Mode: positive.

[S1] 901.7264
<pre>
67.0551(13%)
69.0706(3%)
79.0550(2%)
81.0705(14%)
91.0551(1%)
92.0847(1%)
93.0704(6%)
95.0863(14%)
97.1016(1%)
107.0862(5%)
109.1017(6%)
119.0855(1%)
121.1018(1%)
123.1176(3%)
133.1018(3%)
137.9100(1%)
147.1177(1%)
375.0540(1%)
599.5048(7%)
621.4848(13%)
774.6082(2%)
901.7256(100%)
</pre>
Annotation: Best ion formula, uncertain: C57H98NaO6+. Retention time: 761 s.
Assigned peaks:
- m/z 67.0551 C5H7+
- m/z 69.0706 C5H9+
- m/z 79.0550 C6H7+
- m/z 81.0705 C6H9+
- m/z 91.0551 C7H7+
- m/z 93.0704 C7H9+
- m/z 95.0863 C7H11+
- m/z 97.1016 C7H13+
- m/z 107.0862 C8H11+
- m/z 109.1017 C8H13+
- m/z 119.0855 C9H11+
- m/z 121.1018 C9H13+
- m/z 123.1176 C9H15+
- m/z 133.1018 C10H13+
- m/z 147.1177 C11H15+
- m/z 901.7256 C57H98NaO6+ precursor

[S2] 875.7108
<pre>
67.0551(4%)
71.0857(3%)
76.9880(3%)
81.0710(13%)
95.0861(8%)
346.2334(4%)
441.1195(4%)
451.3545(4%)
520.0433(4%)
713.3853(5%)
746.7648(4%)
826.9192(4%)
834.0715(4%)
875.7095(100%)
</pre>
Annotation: Composition C55H96NaO6+; not identified further. A better scan would help confirm this. Retention time: 763 s.

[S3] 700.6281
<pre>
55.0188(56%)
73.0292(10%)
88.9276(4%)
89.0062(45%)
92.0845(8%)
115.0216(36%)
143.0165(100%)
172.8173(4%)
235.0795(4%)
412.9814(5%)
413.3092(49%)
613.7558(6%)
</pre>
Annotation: Best ion formula, uncertain: C42H86NO4S+. Confidence 0.58. Retention time: 766 s.
Assigned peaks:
- m/z 55.0188 C3H3O+
- m/z 73.0292 C3H5O2+
- m/z 89.0062 C3H5OS+
- m/z 115.0216 C5H7OS+
- m/z 143.0165 C6H7O2S+
Ranked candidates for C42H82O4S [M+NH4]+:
- CC(C)CCCCCCCCCCCCCCCOC(=O)CCSCCC(=O)OCCCCCCCCCCCCCCCC(C)C, p=0.20
- octadecyl 3-(3-octadecoxy-3-oxopropyl)sulfanylpropanoate, CCCCCCCCCCCCCCCCCCOC(=O)CCSCCC(=O)OCCCCCCCCCCCCCCCCCC, p=0.11
- CCCCCCCCC(CCCCCCCC)COC(=O)CCSCCC(=O)OCC(CCCCCCCC)CCCCCCCC, p=0.07
- other, p=0.62

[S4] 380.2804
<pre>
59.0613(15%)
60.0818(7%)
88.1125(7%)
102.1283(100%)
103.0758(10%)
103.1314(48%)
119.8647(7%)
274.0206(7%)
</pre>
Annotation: Best ion formula, uncertain: C22H38NO4+. A better scan would help confirm this. Confidence 0.80. Retention time: 774 s.
Assigned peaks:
- m/z 60.0818 C3H10N+
- m/z 88.1125 C5H14N+
- m/z 102.1283 C6H16N+
- m/z 103.0758 C5H11O2+

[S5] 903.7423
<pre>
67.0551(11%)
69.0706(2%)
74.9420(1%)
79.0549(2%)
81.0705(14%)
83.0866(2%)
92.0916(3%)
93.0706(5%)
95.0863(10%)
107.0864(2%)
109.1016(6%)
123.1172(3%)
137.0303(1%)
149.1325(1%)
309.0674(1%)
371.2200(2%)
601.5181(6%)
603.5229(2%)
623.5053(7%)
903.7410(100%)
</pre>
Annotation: Best ion formula, uncertain: C57H100NaO6+. Retention time: 777 s.
Assigned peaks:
- m/z 67.0551 C5H7+
- m/z 69.0706 C5H9+
- m/z 79.0549 C6H7+
- m/z 81.0705 C6H9+
- m/z 83.0866 C6H11+
- m/z 93.0706 C7H9+
- m/z 95.0863 C7H11+
- m/z 107.0864 C8H11+
- m/z 109.1016 C8H13+
- m/z 123.1172 C9H15+
- m/z 149.1325 C11H17+
- m/z 371.2200 C21H32NaO4+
- m/z 601.5181 C37H70NaO4+
- m/z 903.7410 C57H100NaO6+ precursor

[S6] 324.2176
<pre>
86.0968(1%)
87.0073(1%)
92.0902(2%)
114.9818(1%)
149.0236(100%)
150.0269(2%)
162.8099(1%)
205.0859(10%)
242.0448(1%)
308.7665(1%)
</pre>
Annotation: [M+NH4]+ of C18H26O4; a weak lead is 2-O-(3-methylbutyl) 1-O-pentyl benzene-1,2-dicarboxylate, CCCCCOC(=O)c1ccccc1C(=O)OCCC(C)C or something close to it. Likely class: Benzene and substituted derivatives. Confidence 0.51. Retention time: 785 s.
Assigned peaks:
- m/z 149.0236 C8H5O3+

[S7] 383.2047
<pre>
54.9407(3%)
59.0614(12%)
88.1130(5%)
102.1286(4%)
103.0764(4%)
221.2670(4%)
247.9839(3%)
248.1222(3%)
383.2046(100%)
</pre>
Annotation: Composition C18H32NaO7+; not identified further. This ion alone may not settle the call. Retention time: 789 s.

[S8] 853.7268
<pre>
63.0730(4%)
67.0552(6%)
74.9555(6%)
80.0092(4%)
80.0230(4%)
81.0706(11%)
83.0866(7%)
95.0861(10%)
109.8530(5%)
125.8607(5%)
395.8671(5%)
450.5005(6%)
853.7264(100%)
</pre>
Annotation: C53H98NaO6+; most likely C53H98O6 as [M+Na]+. No structure assigned. Likely class: Glycerolipids. A better scan would help confirm this. Confidence 0.86. Retention time: 791 s.
Assigned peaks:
- m/z 67.0552 C5H7+
- m/z 81.0706 C6H9+
- m/z 83.0866 C6H11+
- m/z 95.0861 C7H11+
- m/z 853.7264 C53H98NaO6+ precursor

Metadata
Organism: Homo sapiens
Study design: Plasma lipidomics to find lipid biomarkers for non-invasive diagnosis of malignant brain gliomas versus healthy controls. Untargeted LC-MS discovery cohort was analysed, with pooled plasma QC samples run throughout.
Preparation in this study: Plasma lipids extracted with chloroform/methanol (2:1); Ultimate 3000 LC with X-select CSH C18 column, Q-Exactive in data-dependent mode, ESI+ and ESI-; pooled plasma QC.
This injection: material: plasma; method: positive mode (ESI+); extract: chloroform/methanol (2:1)
Project: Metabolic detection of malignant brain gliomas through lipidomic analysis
